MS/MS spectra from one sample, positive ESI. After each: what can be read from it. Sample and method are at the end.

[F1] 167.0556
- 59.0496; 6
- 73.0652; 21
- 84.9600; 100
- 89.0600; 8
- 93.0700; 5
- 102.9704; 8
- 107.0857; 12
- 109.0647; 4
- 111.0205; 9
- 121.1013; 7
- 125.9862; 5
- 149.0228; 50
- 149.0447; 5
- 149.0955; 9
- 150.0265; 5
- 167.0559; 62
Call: Best ion formula, uncertain: C6H7N4O2+. This spectrum alone may not be enough to confirm it. Retention 460 s.

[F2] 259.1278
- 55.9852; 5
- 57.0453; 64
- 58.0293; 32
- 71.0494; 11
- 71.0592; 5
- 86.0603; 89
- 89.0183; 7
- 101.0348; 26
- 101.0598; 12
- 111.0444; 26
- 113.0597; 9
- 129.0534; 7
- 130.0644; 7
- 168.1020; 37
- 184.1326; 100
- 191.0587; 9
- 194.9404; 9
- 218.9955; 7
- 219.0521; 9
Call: Best ion formula, uncertain: C11H19N2O5+. Retention 540 s.
Peak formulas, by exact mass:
- 57.0453 = C2H5N2+
- 58.0293 = C2H4NO+
- 71.0494 = C4H7O+ (C7H12N2O4 lost)
- 86.0603 = C4H8NO+ (C7H11NO4 lost)
- 101.0348 = C3H5N2O2+ (C8H14O3 lost)
- 101.0598 = C5H9O2+ (C6H10N2O3 lost)
- 111.0444 = C6H7O2+ (C5H12N2O3 lost)
- 113.0597 = C6H9O2+ (C5H10N2O3 lost)
- 129.0534 = C6H9O3+ (C5H10N2O2 lost)
- 130.0644 = C9H8N+ (C2H11NO5 lost)
- 168.1020 = C9H14NO2+ (C2H5NO3 lost)
- 184.1326 = C10H18NO2+ (CHNO3 lost)

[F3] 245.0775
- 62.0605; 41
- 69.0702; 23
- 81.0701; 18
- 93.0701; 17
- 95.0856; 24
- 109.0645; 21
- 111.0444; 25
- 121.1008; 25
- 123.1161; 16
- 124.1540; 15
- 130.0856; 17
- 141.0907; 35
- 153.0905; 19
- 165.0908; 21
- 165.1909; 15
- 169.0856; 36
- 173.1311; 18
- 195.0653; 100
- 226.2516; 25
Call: C12H14NaO4+; most likely C12H14O4 as [M+Na]+. No structure assigned. Retention 491 s.
Chance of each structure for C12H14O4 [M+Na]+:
- dimecrotic acid, COc1ccc(C(C)=CC(=O)O)c(OC)c1 (0.36)
- 4-(4-ethoxyphenyl)-4-oxobutanoic acid, CCOc1ccc(C(=O)CCC(=O)O)cc1 (0.04)
- other (0.60)
Peak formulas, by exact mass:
- 69.0702 = C5H9+ (C7H5NaO4 lost)
- 81.0701 = C6H9+ (C6H5NaO4 lost)
- 93.0701 = C7H9+ (C5H5NaO4 lost)
- 95.0856 = C7H11+ (C5H3NaO4 lost)
- 109.0645 = C7H9O+ (C5H5NaO3 lost)
- 111.0444 = C6H7O2+ (C6H7NaO2 lost)
- 121.1008 = C9H13+ (C3HNaO4 lost)
- 141.0907 = C8H13O2+ (C4HNaO2 lost)
- 153.0905 = C9H13O2+ (C3HNaO2 lost)
- 165.0908 = C10H13O2+ (C2HNaO2 lost)
- 169.0856 = C9H13O3+ (C3HNaO lost)
- 195.0653 = C10H11O4+ (C2H3Na lost)

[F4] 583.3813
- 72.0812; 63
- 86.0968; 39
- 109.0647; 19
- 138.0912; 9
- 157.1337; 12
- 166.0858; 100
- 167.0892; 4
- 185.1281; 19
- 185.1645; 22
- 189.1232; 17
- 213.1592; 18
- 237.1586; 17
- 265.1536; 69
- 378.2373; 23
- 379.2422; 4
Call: Fragments with one fitting formula: 157.1337 C8H17N2O+, 86.0968 C5H12N+, 72.0812 C4H10N+. Possible markers: 86.0968 (leucine or isoleucine immonium). Retention 514 s.

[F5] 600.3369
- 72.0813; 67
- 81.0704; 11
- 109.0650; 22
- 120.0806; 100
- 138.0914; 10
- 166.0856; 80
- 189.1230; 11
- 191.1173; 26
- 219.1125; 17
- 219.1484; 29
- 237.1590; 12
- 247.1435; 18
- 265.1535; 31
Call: Fragments with one fitting formula: 138.0914 C8H12NO+, 120.0806 C8H10N+, 109.0650 C7H9O+, 81.0704 C6H9+, 72.0813 C4H10N+. Possible markers: 120.0806 (phenylalanine immonium). Retention 515 s.

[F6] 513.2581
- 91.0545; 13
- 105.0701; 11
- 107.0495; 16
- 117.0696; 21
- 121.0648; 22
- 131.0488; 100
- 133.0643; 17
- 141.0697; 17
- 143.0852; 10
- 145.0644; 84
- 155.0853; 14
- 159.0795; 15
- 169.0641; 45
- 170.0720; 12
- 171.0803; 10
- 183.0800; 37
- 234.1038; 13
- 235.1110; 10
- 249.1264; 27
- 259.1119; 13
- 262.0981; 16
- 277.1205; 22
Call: Fragments with one fitting formula: 155.0853 C12H11+, 143.0852 C11H11+, 141.0697 C11H9+, 121.0648 C8H9O+, 117.0696 C9H9+, 107.0495 C7H7O+, 105.0701 C8H9+, 91.0545 C7H7+. Candidate ion formulas, none certain: C28H37N2O7+, score 0.19. Retention 524 s.

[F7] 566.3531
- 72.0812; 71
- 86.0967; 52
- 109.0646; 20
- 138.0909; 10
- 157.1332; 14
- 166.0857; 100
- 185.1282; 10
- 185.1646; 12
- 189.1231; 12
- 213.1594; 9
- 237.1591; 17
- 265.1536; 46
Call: Best ion formula, uncertain: C28H48N5O7+. Retention 513 s.
Peak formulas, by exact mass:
- 72.0812 = C4H10N+
- 86.0967 = C5H12N+
- 109.0646 = C7H9O+
- 138.0909 = C8H12NO+
- 157.1332 = C8H17N2O+
- 166.0857 = C9H12NO2+
- 185.1282 = C9H17N2O2+
- 185.1646 = C10H21N2O+
- 189.1231 = C8H17N2O3+
- 213.1594 = C11H21N2O2+
- 237.1591 = C13H21N2O2+
- 265.1536 = C14H21N2O3+

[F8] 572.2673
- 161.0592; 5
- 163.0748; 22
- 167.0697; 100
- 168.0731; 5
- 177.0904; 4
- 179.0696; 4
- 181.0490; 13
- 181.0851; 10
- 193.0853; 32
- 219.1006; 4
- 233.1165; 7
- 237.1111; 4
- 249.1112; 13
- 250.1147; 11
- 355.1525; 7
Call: Tentatively Ssioriside, COc1cc(CC(CO)C(COC2OCC(O)C(O)C2O)Cc2cc(OC)c(O)c(OC)c2)cc(OC)c1O or a related isomer (C27H38O12, [M+NH4]+). Likely class: Lignan glycosides. Retention 466 s.
Chance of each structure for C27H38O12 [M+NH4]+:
- Ssioriside, COc1cc(CC(CO)C(COC2OCC(O)C(O)C2O)Cc2cc(OC)c(O)c(OC)c2)cc(OC)c1O (0.68)
- other (0.32)
Peak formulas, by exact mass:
- 161.0592 = C10H9O2+
- 163.0748 = C10H11O2+
- 167.0697 = C9H11O3+
- 177.0904 = C11H13O2+
- 179.0696 = C10H11O3+
- 181.0490 = C9H9O4+
- 181.0851 = C10H13O3+
- 193.0853 = C11H13O3+
- 219.1006 = C13H15O3+
- 233.1165 = C14H17O3+
- 237.1111 = C13H17O4+
- 249.1112 = C14H17O4+

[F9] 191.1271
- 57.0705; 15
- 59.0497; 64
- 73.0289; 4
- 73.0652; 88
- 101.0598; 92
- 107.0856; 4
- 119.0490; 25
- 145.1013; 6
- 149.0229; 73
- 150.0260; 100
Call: C9H19O4+; most likely C9H18O4 as [M+H]+. No structure assigned. Retention 511 s.
Chance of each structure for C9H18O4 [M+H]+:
- 1-(1-methoxypropan-2-yloxy)propan-2-yl acetate, COCC(C)OCC(C)OC(C)=O (0.07)
- 3-hydroxybutyl 3-hydroxypentanoate, CCC(O)CC(=O)OCCC(C)O (0.04)
- other (0.89)
Peak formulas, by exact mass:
- 57.0705 = C4H9+ (C5H10O4 lost)
- 59.0497 = C3H7O+ (C6H12O3 lost)
- 73.0289 = C3H5O2+ (C6H14O2 lost)
- 73.0652 = C4H9O+ (C5H10O3 lost)
- 101.0598 = C5H9O2+ (C4H10O2 lost)
- 107.0856 = C8H11+ (CH8O4 lost)

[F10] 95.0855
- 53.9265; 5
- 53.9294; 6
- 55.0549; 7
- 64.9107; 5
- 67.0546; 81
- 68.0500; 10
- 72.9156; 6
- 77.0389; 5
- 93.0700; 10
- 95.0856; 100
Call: C7H11+; most likely C7H12O as [M+H-H2O]+. No structure assigned. This scan alone may not settle the call. Retention 509 s.
Chance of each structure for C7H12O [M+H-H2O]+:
- 2E,4Z-Heptadien-1-ol, CCC=CC=CCO (0.19)
- other (0.81)
Peak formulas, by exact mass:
- 55.0549 = C4H7+ (C3H4 lost)
- 67.0546 = C5H7+ (C2H4 lost)
- 95.0856 = precursor

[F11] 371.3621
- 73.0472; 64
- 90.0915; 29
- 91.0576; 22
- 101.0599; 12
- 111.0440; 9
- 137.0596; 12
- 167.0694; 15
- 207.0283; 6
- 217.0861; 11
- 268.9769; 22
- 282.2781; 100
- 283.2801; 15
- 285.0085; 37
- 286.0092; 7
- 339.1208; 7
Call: Best ion formula, uncertain: C22H47N2O2+. Some main peaks are unassigned, so the spectrum may be mixed. Retention 500 s.

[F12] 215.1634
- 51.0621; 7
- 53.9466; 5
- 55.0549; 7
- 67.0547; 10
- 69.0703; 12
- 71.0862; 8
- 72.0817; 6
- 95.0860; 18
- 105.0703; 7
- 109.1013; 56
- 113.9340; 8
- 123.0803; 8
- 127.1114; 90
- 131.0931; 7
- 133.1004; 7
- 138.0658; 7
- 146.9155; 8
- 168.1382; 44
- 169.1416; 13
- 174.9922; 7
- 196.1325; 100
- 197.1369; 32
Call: C12H23O3+; most likely C12H22O3 as [M+H]+. No structure assigned. Retention 474 s.

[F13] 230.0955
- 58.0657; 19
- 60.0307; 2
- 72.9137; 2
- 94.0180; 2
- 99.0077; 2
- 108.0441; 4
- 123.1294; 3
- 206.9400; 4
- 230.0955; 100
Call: Best ion formula, uncertain: C9H16N3O2S+. Likely class: Carboxylic acids and derivatives. This scan alone may not settle the call. Retention 487 s.
Peak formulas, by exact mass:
- 58.0657 = C3H8N+ (C6H8N2O2S lost)
- 108.0441 = C6H6NO+ (C3H10N2OS lost)
- 230.0955 = precursor

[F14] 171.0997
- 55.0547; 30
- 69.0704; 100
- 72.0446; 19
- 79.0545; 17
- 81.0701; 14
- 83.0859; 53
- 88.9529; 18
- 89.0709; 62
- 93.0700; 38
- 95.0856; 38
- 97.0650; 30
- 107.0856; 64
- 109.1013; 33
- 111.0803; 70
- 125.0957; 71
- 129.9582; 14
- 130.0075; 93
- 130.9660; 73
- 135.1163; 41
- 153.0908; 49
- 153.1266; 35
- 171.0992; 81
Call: Mass differences fit CH2O2 to 125.0957. Fragments with one fitting formula: 97.0650 C6H9O+. Retention 479 s.

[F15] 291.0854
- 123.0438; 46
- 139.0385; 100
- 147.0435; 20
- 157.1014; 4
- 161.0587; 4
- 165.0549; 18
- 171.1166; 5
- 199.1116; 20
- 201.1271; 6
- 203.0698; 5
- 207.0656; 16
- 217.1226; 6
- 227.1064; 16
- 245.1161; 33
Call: Likely epicatechin, Oc1cc(O)c2c(c1)OC(c1ccc(O)c(O)c1)C(O)C2 (C15H14O6, [M+H]+). Retention 456 s.
Chance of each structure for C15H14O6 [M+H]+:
- epicatechin, Oc1cc(O)c2c(c1)OC(c1ccc(O)c(O)c1)C(O)C2 (0.80)
- other (0.20)
Peak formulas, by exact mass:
- 123.0438 = C7H7O2+ (C8H8O4 lost)
- 139.0385 = C7H7O3+ (C8H8O3 lost)
- 147.0435 = C9H7O2+ (C6H8O4 lost)
- 157.1014 = C12H13+ (C3H2O6 lost)
- 161.0587 = C10H9O2+ (C5H6O4 lost)
- 165.0549 = C9H9O3+ (C6H6O3 lost)
- 203.0698 = C12H11O3+ (C3H4O3 lost)
- 207.0656 = C11H11O4+ (C4H4O2 lost)

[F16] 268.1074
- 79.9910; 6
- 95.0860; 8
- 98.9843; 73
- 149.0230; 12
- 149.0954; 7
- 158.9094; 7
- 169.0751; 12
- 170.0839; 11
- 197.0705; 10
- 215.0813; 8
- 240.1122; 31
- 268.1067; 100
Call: The ion is C15H14N3O2+. This scan alone may not settle the call. Retention 512 s.

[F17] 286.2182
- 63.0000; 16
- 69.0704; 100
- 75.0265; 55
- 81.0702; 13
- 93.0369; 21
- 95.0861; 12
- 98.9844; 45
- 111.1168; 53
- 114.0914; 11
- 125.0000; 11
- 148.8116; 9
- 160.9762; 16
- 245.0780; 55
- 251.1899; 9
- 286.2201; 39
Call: Fragments with one fitting formula: 114.0914 C6H12NO+, 111.1168 C8H15+, 95.0861 C7H11+, 81.0702 C6H9+, 69.0704 C5H9+. Retention 539 s.

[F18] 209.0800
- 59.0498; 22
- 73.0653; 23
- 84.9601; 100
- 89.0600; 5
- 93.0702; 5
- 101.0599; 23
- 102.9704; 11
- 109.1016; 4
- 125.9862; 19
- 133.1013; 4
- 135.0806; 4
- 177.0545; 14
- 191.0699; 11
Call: The ion is C11H13O4+. Some main peaks are unassigned, so the spectrum may be mixed. Retention 525 s.

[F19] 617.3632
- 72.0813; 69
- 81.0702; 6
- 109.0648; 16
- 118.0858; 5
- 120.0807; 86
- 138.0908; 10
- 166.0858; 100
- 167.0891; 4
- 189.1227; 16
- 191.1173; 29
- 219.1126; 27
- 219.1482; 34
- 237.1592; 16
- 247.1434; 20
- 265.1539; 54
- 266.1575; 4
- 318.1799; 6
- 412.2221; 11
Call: Fragments with one fitting formula: 120.0807 C8H10N+, 109.0648 C7H9O+, 81.0702 C6H9+, 72.0813 C4H10N+. Possible markers: 120.0807 (phenylalanine immonium). Retention 517 s.

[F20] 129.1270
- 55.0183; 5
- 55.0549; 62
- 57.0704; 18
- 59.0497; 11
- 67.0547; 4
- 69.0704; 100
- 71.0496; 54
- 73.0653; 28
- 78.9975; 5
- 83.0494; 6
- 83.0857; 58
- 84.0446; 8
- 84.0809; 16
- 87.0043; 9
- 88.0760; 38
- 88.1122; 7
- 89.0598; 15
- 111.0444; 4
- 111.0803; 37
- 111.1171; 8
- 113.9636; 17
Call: Mass differences fit C2H6O to 83.0857, C4H8 to 73.0653. Fragments with one fitting formula: 111.1171 C8H15+, 88.1122 C5H14N+, 84.0809 C5H10N+, 83.0857 C6H11+, 73.0653 C4H9O+, 71.0496 C4H7O+, 69.0704 C5H9+, 59.0497 C3H7O+, 57.0704 C4H9+, 55.0549 C4H7+. Possible markers: 84.0809 (lysine or pipecolate immonium). Retention 463 s.

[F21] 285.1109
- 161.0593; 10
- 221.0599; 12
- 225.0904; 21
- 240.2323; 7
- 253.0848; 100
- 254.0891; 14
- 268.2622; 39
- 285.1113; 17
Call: Mass differences fit CH4O to 253.0848, C2H4O2 to 225.0904. Retention 489 s.

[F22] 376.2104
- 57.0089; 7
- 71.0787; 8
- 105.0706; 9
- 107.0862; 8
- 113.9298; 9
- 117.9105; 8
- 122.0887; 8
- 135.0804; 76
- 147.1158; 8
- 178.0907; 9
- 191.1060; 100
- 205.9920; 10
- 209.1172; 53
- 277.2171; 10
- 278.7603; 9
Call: Likely Bisphenol A (2,3-dihydroxypropyl) glycidyl ether, CC(C)(c1ccc(OCC(O)CO)cc1)c1ccc(OCC2CO2)cc1 (C21H26O5, [M+NH4]+). Likely class: Benzene and substituted derivatives. Retention 522 s.
Chance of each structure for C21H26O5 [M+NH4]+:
- Bisphenol A (2,3-dihydroxypropyl) glycidyl ether, CC(C)(c1ccc(OCC(O)CO)cc1)c1ccc(OCC2CO2)cc1 (0.84)
- other (0.16)
Peak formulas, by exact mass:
- 105.0706 = C8H9+
- 107.0862 = C8H11+
- 135.0804 = C9H11O+
- 147.1158 = C11H15+
- 191.1060 = C12H15O2+ (*C(C)(C)c1ccc(OCC2CO2)cc1)
- 209.1172 = C12H17O3+ (*C(C)(C)c1ccc(OCC(O)CO)cc1)
- 277.2171 = C18H29O2+ (C3HNO3 lost)

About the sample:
Listed for the study as a whole: Bacteria, Fungi
Mass spectrometer: Q Exactive Plus
Run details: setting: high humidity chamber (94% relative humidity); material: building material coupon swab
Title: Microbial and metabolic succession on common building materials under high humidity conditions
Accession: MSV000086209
